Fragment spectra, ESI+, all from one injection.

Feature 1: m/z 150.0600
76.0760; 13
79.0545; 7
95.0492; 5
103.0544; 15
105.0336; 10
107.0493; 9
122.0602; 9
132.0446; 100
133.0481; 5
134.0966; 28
Small ions: 76.0760 C3H10NO+. It comes off at 0.6 min.

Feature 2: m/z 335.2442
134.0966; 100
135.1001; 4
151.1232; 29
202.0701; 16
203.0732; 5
Small ions: 151.1232 C9H15N2+, 134.0966 C9H12N+. Tentative formulas, best first: C18H31N4O2+ (71% of fragment height). It comes off at 0.7 min.

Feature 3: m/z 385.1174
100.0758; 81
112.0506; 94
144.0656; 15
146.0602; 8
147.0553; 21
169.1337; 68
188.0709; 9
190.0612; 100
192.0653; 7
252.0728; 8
Small ions: 144.0656 C6H10NO3+, 112.0506 C4H6N3O+. Tentative formulas, best first: C15H21N4O6S+ (92% of fragment height). It comes off at 1.0 min.

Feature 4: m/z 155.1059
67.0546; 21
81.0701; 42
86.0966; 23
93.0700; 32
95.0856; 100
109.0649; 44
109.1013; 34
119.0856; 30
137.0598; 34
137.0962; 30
Mass differences fit 2 H2O to 119.0856, CH2O2 to 109.1013, C2H6O to 109.0649, C2H4O2 to 95.0856. Small ions: 109.1013 C8H13+, 95.0856 C7H11+, 93.0700 C7H9+, 86.0966 C5H12N+, 81.0701 C6H9+, 67.0546 C5H7+. It comes off at 2.1 min.

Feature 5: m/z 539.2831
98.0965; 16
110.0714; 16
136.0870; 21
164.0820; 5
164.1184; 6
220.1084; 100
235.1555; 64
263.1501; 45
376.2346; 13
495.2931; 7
Small ions: 136.0870 C7H10N3+, 110.0714 C5H8N3+, 98.0965 C6H12N+. It comes off at 2.1 min.

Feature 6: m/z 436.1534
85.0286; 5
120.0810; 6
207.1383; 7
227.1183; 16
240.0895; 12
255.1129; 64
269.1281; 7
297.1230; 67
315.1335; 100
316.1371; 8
Tentative formulas, best first: C20H26N3O6S+ (100% of fragment height). The first would be C20H25N3O6S as [M+H]+. If C20H26N3O6S+: peaks explained: 315.1335 C17H19N2O4+, 297.1230 C17H17N2O3+, 269.1281 C16H17N2O2+, 255.1129 C15H15N2O2+, 227.1183 C14H15N2O+, 207.1383 C13H19O2+, 120.0810 C8H10N+, 85.0286 C4H5O2+. It comes off at 2.3 min.

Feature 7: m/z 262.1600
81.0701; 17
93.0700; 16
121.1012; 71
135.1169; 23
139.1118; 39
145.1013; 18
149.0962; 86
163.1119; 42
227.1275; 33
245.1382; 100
Small ions: 81.0701 C6H9+. It comes off at 3.1 min.

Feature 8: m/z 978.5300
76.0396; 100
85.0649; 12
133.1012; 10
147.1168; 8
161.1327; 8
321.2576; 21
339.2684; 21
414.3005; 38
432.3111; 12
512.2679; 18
Small ions: 161.1327 C12H17+, 147.1168 C11H15+, 133.1012 C10H13+, 85.0649 C5H9O+, 76.0396 C2H6NO2+. It comes off at 4.0 min.

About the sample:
Organism or sample type: Homo sapiens
MS platform: Q Exactive
Sample: method: C18 positive ESI, Q Exactive; extract: methanol; clinical group: healthy; material: urine
Project: Amerindians UrbanizationGradient
Accession: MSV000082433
